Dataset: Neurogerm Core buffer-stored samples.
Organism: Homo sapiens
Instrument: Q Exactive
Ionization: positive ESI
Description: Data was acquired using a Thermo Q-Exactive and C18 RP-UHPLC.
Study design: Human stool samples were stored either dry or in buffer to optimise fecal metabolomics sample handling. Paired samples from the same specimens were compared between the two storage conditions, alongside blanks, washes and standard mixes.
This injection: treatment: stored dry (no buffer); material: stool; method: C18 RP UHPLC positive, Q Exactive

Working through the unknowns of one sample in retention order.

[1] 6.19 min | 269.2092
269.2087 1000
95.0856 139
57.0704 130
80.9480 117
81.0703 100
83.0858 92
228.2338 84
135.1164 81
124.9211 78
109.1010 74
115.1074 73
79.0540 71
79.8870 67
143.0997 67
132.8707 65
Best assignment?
Tentative composition C14H30NaO3+. This ion alone may not settle the call.

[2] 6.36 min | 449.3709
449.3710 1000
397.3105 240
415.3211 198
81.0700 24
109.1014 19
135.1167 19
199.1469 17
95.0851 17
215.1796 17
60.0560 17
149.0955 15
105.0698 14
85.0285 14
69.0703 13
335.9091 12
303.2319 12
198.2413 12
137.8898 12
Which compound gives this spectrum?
The ion is C25H50N2NaO3+. This ion alone may not settle the call.

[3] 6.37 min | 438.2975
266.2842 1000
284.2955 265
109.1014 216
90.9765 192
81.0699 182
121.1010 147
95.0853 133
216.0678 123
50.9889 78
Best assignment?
Low-mass fragments fit 121.1010 C9H13+, 109.1014 C8H13+, 95.0853 C7H11+, 81.0699 C6H9+. No formula scored well. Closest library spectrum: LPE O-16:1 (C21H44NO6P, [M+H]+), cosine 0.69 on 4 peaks; too weak to name it. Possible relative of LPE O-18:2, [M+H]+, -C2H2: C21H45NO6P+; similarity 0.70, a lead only.

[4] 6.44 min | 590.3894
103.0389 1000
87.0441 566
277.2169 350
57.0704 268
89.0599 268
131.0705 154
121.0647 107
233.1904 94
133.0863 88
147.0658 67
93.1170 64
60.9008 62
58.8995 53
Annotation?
C30H56NO10+; most likely C30H52O10 as [M+NH4]+. No structure assigned. A better scan would help confirm this.
Structure candidates for C30H52O10 [M+NH4]+, most likely first: CC(C)(C)CC(C)(C)c1ccc(OCCOCCOCCOCCOCCOCCOCCOCC(=O)O)cc1 (in silico) 0.16 | CCCCCCCCc1ccc(OCCOCCOCCOCCOCCOCCOCCOCC(=O)O)cc1 0.06 | not listed 0.78

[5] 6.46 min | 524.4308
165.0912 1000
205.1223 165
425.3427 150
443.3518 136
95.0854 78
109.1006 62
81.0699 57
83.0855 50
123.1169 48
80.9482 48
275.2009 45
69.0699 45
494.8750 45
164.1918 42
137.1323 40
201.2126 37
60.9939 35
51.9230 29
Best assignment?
Tentative formulas, best first: C31H58NO5+ (score 0.88, explains 77%). Assuming C31H58NO5+: assigned ions: 205.1223 C13H17O2+, 165.0912 C10H13O2+. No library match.

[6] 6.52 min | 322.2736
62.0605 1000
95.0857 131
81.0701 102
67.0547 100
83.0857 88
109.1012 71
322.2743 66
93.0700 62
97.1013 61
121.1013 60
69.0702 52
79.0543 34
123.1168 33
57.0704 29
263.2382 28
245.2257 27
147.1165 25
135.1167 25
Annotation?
Fragment formulas: 95.0857 C7H11+, 81.0701 C6H9+, 67.0547 C5H7+, 62.0605 C2H8NO+. A weak lead: NAE 18:3, C20H35NO2, [M+H]+.

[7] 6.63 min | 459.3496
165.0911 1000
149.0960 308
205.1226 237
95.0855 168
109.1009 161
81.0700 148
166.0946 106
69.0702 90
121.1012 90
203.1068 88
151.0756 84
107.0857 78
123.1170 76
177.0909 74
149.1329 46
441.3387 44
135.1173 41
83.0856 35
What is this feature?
Fragment formulas: 165.0911 C10H13O2+, 149.0960 C10H13O+. C29H47O4+; most likely C29H46O4 as [M+H]+. No structure assigned. Likely class: Prenol lipids.
Structure candidates for C29H46O4 [M+H]+, most likely first: CC(=CCCC(C)CCCC(C)CCCC1(C)CCc2c(C)c(O)c(C)c(C)c2O1)C(=O)O (in silico) 0.14 | Cc1c(C)c2c(c(C=O)c1O)CCC(C)(C(=O)CCC(C)CCCC(C)CCCC(C)C)O2 0.10 | not listed 0.76

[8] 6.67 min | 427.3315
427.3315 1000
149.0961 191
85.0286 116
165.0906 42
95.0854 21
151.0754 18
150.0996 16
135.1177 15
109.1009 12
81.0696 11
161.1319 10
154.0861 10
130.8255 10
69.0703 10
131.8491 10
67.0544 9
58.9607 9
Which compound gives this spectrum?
Fragment formulas: 165.0906 C10H13O2+, 149.0961 C10H13O+, 85.0286 C4H5O2+. Tentative composition C27H43N2O2+.
